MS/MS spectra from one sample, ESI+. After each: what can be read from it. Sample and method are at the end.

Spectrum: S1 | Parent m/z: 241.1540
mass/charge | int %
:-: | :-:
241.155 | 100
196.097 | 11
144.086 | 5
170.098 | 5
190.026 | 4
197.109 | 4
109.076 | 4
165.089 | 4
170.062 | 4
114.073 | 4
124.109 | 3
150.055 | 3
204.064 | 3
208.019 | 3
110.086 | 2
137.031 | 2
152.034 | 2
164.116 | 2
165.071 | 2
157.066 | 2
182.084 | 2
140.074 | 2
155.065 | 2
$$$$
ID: The ion is C12H21N2O3+. This scan alone may not settle the call. RT = 0.4 min

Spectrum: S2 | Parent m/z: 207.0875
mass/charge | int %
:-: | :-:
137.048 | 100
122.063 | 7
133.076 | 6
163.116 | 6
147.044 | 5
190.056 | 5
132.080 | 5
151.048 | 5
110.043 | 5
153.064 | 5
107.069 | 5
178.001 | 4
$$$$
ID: Ion formula probably C9H11N4O2+. (p = 0.56). RT = 0.6 min.
Peaks:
  133.076 C8H9N2+ loss of CH2N2O2

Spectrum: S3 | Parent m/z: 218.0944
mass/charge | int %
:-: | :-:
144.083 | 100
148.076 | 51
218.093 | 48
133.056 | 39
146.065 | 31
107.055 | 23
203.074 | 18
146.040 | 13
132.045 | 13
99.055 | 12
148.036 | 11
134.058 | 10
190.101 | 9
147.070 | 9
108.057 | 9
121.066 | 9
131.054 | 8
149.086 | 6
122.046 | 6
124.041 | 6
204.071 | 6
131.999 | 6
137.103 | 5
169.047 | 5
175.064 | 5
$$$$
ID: Small ions: 121.066 C8H9O+, 99.055 C4H7N2O+. RT = 1.6 min

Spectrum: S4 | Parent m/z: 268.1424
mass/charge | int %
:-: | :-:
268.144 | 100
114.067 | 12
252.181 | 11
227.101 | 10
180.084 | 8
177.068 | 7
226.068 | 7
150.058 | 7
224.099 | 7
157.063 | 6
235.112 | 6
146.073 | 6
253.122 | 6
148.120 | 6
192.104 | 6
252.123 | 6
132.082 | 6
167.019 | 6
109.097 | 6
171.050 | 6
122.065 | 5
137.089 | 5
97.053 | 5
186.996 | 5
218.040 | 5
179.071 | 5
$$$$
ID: The ion is C16H18N3O+. This scan alone may not settle the call. RT = 2.6 min

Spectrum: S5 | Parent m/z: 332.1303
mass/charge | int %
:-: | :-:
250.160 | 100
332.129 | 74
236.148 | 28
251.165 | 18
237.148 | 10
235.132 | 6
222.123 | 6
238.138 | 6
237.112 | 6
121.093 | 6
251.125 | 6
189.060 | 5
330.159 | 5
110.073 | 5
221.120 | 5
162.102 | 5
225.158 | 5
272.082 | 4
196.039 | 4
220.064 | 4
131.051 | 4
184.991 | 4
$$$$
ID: Ranked ion formulas (unconfirmed): C18H22NO3S+ (score 0.29, explains 66%). RT = 2.7 min

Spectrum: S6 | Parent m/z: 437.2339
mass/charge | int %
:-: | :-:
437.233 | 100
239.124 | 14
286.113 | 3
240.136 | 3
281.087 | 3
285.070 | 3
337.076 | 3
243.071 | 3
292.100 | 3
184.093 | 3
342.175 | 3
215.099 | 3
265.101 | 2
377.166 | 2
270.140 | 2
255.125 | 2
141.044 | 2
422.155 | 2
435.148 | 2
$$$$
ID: Ion formula probably C18H38NaO10+. Another ion of the same compound would help confirm this. RT = 2.9 min

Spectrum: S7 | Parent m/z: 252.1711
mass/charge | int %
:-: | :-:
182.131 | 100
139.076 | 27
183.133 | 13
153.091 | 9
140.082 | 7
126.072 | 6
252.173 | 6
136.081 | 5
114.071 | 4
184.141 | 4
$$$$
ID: Ion formula probably C13H22N3O2+. This scan alone may not settle the call. (p = 0.77). RT = 3.2 min.
Peaks:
  153.091 C9H13O2+ loss of C4H9N3

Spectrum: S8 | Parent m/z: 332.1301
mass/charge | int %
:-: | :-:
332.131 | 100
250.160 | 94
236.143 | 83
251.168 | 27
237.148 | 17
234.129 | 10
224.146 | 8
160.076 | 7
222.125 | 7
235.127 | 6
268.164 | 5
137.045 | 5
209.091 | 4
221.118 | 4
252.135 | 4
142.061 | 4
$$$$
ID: Ranked ion formulas (unconfirmed): C18H22NO3S+ (score 0.32, explains 74%). RT = 3.2 min

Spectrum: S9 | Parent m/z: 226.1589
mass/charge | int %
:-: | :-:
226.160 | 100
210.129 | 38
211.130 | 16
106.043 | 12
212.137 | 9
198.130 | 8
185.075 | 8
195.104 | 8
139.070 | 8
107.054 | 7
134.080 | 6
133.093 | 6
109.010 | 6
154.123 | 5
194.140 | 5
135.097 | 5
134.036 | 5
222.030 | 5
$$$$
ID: Ion formula probably C16H20N+. RT = 3.3 min

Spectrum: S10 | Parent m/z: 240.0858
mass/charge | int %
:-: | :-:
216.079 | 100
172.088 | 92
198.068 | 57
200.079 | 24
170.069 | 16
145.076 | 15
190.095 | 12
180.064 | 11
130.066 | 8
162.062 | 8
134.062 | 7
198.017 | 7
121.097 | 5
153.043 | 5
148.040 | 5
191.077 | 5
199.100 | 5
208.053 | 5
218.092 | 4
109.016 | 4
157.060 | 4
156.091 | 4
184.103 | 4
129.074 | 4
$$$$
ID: Likely calcium adduct ion: CaC8H19NO3Na+. (p = 0.54). RT = 3.4 min

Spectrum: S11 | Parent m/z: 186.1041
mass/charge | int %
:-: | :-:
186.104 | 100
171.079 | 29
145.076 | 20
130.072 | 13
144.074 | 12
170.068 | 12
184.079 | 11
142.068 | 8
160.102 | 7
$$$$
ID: The ion is C11H12N3+. This scan alone may not settle the call. RT = 3.7 min

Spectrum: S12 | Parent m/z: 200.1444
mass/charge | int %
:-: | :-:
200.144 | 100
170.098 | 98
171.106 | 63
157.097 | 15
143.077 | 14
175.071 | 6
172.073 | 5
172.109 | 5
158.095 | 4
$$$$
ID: The ion is C14H18N+. This scan alone may not settle the call. Some main peaks are unassigned, so the spectrum may be mixed. RT = 4.1 min

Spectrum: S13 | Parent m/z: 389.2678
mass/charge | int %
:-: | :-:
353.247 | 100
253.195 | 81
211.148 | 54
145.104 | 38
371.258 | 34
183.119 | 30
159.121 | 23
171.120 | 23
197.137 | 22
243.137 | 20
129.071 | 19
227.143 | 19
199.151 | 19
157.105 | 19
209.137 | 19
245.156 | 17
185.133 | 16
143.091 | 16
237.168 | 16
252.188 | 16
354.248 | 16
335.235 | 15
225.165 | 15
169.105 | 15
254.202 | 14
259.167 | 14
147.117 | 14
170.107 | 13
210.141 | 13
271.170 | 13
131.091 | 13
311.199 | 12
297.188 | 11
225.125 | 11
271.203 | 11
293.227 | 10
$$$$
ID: Likely formula C24H40O6 ([M+H-2H2O]+, ion C24H37O4+). Class: Steroids and steroid derivatives. (p = 0.73). RT = 4.5 min.
Ranked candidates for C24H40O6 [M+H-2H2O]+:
  CC(CCC(=O)O)C1(O)CCC2C3C(O)CC4CC(O)CCC4(C)C3CC(O)C21C 5%
  CC(CCC(=O)O)C1C(O)CC2C3C(O)CC4CC(O)CCC4(C)C3CC(O)C21C 5%
  not listed 90%
Peaks:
  129.071 C10H9+
  147.117 C11H15+
  185.133 C14H17+
  211.148 C16H19+
  227.143 C16H19O+
  243.137 C16H19O2+
  253.195 C19H25+
  259.167 C17H23O2+
  271.170 C18H23O2+
  271.203 C19H27O+
  293.227 C22H29+ loss of C2H8O4
  311.199 C21H27O2+ loss of C3H10O2
  335.235 C24H31O+ loss of 3 H2O
  353.247 C24H33O2+ loss of 2 H2O
  371.258 C24H35O3+ loss of H2O

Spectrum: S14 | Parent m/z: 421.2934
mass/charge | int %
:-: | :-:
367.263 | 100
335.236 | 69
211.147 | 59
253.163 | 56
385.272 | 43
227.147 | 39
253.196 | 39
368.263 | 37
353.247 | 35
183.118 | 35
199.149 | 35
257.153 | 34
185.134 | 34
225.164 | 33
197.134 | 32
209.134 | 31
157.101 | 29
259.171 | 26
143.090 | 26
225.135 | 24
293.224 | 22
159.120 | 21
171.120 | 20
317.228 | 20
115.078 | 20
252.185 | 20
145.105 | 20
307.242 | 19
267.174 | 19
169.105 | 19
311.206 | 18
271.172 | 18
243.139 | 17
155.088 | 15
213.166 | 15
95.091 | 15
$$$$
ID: The ion is C25H41O5+. RT = 4.9 min

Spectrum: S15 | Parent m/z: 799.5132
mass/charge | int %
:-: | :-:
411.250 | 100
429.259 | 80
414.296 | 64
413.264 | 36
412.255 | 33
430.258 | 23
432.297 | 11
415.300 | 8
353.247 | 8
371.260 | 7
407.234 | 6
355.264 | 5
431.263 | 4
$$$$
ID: Ion formula probably C48H72NaO8+. (p = 0.87). RT = 5.1 min.
Peaks:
  355.264 C24H35O2+
  371.260 C24H35O3+
  413.264 C24H38NaO4+

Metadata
Source given for the study: animalia
Acquired on: maXis
Preparation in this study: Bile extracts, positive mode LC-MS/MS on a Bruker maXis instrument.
Material: bile
Method: positive mode LC-MS/MS, maXis
Study: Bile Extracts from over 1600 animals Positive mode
